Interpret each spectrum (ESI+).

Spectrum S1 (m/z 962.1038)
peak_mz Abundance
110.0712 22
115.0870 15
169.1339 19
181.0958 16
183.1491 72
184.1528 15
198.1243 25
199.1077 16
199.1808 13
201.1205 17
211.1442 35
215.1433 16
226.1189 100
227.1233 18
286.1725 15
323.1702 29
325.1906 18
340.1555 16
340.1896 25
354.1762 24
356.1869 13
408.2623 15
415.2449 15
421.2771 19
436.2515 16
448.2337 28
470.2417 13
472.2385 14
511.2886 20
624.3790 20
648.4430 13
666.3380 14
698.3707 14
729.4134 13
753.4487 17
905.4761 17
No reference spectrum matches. No formula scored well. Fragments with one fitting formula: 169.1339 C9H17N2O+, 115.0870 C5H11N2O+, 110.0712 C5H8N3+. Commonly read as 110.0712 (histidine immonium), though other structures fit. RT 5.0 min.

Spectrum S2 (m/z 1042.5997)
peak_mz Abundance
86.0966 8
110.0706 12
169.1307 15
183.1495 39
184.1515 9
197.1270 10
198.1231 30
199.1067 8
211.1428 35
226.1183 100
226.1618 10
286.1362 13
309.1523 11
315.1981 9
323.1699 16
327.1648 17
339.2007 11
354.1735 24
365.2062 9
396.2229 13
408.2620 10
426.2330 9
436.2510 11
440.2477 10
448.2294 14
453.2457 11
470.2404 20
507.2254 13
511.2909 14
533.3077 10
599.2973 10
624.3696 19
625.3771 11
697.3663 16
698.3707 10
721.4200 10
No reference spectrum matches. No formula scored well. Fragments with one fitting formula: 110.0706 C5H8N3+, 86.0966 C5H12N+. RT 5.1 min.

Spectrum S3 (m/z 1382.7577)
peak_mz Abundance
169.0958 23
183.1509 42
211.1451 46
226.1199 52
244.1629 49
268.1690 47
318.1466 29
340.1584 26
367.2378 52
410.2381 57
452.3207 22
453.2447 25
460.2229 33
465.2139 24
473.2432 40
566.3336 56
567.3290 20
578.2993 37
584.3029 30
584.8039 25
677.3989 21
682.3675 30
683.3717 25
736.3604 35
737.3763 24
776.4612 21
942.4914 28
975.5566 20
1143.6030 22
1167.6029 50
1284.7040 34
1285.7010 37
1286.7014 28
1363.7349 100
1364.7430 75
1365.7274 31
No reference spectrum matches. No formula scored well. Precursor loses NH3 to 1365.7274, H2O to 1364.7430. RT 5.3 min.

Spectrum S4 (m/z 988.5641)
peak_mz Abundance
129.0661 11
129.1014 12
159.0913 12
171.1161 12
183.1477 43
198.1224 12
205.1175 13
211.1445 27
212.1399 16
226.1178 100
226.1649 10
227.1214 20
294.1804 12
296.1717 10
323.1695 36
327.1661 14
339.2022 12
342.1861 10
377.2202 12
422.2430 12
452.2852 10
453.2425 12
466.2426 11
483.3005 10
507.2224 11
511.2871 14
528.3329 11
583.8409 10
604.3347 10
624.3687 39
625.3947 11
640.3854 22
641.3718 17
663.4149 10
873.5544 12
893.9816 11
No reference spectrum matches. No formula scored well. Fragments with one fitting formula: 171.1161 C13H15+, 159.0913 C10H11N2+, 129.0661 C5H9N2O2+. RT 5.5 min.

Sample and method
Organism or sample type: Homo sapiens
Instrument: maXis
Study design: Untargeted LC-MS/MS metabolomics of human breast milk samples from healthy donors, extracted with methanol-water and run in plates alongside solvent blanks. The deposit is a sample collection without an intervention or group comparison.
Extract: methanol-water (4:1)
Clinical group: healthy
Material: breast milk
Method: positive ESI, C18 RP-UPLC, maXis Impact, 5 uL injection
Tags: breast milk, GNPS, SEED CMI
MassIVE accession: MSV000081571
